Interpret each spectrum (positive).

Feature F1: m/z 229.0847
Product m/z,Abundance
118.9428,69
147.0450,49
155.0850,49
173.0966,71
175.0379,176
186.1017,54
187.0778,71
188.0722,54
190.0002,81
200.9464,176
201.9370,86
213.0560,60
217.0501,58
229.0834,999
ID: The ion is C14H13O3+. A better scan would help confirm this. It comes off at 8.7 min.

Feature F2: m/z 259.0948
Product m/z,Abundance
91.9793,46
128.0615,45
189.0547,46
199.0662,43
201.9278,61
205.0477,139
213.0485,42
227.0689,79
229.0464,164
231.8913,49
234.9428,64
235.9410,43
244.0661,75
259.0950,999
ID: The ion is C15H15O4+. A better scan would help confirm this. It comes off at 9.0 min.

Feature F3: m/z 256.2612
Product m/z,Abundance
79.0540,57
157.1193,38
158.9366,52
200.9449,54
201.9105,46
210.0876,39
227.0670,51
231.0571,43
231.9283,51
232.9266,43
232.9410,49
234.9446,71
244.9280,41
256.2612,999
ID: Tentative composition C16H34NO+. A better scan would help confirm this. It comes off at 9.1 min.

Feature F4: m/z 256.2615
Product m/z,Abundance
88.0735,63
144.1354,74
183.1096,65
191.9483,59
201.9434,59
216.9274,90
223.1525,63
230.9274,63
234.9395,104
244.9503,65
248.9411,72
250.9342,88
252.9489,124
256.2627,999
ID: Tentative composition C16H34NO+. A better scan would help confirm this. It comes off at 9.1 min.

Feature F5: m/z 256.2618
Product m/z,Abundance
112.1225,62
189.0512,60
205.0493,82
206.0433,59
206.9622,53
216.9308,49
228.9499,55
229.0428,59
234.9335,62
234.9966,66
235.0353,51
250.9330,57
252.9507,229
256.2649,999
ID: Tentative composition C16H34NO+. A better scan would help confirm this. It comes off at 9.2 min.

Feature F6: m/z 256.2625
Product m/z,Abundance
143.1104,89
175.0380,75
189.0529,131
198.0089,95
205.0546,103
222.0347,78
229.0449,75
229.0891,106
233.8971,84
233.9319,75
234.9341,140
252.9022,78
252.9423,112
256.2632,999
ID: The ion is C16H34NO+. A better scan would help confirm this. It comes off at 9.2 min.

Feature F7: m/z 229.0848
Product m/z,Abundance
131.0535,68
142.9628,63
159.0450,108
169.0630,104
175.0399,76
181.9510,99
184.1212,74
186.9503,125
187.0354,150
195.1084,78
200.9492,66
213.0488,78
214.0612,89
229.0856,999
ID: The ion is C14H13O3+. A better scan would help confirm this. It comes off at 9.2 min.

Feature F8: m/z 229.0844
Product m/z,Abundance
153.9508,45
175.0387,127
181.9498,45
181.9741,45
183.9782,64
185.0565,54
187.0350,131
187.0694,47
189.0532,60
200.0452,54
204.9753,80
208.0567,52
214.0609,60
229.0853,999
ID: The ion is C14H13O3+. A better scan would help confirm this. It comes off at 9.3 min.

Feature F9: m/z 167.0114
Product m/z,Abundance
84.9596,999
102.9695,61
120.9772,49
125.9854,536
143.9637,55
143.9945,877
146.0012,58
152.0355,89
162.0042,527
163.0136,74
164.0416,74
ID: Reads as inorganic or metal-containing ion. It comes off at 9.3 min.

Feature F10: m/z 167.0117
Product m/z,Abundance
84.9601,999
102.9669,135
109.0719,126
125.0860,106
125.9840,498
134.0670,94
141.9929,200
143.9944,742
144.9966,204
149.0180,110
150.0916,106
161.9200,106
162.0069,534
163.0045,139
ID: Likely calcium adduct ion: CaC5H7N2O2+. A better scan would help confirm this. It comes off at 9.3 min.

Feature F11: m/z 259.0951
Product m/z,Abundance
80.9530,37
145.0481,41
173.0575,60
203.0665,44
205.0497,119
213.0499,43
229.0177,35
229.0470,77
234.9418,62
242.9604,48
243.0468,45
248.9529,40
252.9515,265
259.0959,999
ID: The ion is C15H15O4+. A better scan would help confirm this. It comes off at 9.6 min.

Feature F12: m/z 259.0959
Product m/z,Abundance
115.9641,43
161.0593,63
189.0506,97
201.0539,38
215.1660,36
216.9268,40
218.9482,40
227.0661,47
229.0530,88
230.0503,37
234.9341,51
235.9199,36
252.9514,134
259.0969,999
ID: The ion is C15H15O4+. A better scan would help confirm this. It comes off at 9.6 min.

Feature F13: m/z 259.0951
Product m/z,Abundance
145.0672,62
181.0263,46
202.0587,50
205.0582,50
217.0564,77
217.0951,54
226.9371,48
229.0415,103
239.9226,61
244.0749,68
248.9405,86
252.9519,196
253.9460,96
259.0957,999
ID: The ion is C15H15O4+. A better scan would help confirm this. It comes off at 9.6 min.

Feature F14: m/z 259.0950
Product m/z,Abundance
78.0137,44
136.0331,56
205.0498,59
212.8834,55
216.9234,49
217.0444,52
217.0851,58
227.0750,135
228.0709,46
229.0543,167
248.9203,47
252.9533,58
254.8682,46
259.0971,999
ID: The ion is C15H15O4+. A better scan would help confirm this. It comes off at 9.7 min.

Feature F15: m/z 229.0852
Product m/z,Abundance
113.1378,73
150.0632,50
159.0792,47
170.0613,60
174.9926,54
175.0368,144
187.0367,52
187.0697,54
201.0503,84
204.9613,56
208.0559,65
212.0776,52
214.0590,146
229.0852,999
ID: The ion is C14H13O3+. A better scan would help confirm this. It comes off at 9.7 min.

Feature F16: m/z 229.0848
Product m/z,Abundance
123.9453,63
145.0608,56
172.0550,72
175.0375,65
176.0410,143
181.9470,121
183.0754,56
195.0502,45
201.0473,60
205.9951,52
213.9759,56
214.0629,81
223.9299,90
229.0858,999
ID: The ion is C14H13O3+. A better scan would help confirm this. It comes off at 9.8 min.

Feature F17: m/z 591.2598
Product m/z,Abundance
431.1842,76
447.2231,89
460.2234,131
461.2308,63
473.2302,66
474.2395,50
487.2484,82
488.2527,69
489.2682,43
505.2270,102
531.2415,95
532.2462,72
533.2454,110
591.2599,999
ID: Precursor loses C2H4O2 to 531.2415. Tentative formulas, best first: C22H43N2O16+ 0.12. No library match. It comes off at 9.9 min.

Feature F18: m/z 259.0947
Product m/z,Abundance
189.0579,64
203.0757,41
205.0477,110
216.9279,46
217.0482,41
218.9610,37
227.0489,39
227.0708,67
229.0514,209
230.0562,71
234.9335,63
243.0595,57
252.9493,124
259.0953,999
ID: The ion is C15H15O4+. A better scan would help confirm this. It comes off at 10.0 min.

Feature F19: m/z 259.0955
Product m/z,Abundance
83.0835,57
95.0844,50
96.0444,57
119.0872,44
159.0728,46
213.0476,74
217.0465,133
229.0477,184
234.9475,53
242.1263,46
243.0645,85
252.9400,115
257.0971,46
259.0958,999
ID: The ion is C15H15O4+. A better scan would help confirm this. It comes off at 10.1 min.

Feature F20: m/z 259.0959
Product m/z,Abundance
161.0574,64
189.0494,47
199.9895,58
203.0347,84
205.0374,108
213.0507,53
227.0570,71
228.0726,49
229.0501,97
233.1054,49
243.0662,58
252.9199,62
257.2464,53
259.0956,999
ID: Tentative composition C15H15O4+. It comes off at 10.1 min.

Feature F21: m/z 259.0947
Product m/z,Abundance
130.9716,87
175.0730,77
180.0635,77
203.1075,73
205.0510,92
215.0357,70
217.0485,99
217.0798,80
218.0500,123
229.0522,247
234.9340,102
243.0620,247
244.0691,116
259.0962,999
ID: The ion is C15H15O4+. A better scan would help confirm this. It comes off at 10.1 min.

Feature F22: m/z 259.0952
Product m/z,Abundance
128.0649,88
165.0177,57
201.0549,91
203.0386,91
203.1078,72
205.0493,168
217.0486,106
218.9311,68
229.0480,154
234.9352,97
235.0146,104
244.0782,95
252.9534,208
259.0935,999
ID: Precursor loses C3H6 to 217.0486. Formula: undetermined. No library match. It comes off at 10.2 min.

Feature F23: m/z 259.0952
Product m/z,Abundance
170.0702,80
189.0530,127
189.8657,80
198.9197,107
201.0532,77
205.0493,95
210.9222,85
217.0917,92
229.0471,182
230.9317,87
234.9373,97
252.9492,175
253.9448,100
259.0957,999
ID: Tentative composition C15H15O4+. A better scan would help confirm this. It comes off at 10.2 min.

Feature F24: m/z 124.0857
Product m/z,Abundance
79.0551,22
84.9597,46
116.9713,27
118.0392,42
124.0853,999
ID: Tentative composition C6H10N3+. A better scan would help confirm this. It comes off at 10.3 min.

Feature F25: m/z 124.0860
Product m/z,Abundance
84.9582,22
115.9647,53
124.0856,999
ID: Tentative composition C6H10N3+. A better scan would help confirm this. It comes off at 10.3 min.

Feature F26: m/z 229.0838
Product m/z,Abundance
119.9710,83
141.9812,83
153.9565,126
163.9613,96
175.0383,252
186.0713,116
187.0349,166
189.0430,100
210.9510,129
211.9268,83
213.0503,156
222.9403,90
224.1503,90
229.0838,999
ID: The ion is C14H13O3+. A better scan would help confirm this. It comes off at 10.3 min.

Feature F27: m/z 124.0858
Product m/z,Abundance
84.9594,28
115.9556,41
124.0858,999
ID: Tentative composition C6H10N3+. A better scan would help confirm this. It comes off at 10.3 min.

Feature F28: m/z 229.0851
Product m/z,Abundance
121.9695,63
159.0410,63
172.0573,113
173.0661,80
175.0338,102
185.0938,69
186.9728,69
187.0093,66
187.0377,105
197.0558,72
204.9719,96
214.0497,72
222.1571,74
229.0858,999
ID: The ion is C14H13O3+. A better scan would help confirm this. It comes off at 10.3 min.

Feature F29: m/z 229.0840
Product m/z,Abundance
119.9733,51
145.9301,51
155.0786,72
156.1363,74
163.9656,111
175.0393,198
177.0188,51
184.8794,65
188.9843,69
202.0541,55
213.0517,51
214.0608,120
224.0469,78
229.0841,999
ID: The ion is C14H13O3+. A better scan would help confirm this. It comes off at 10.3 min.

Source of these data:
Organism: Citrus sinensis
MS platform: maXis 4G
Preparation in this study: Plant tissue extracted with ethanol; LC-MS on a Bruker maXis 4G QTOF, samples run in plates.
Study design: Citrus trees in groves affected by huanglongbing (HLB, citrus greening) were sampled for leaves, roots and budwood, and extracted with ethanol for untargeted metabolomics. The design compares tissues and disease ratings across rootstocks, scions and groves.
Strain: Temple
Genotype: rootstock: Cleopatra Mandarin
Material: Leaf
Hlb disease rating: 4
Project: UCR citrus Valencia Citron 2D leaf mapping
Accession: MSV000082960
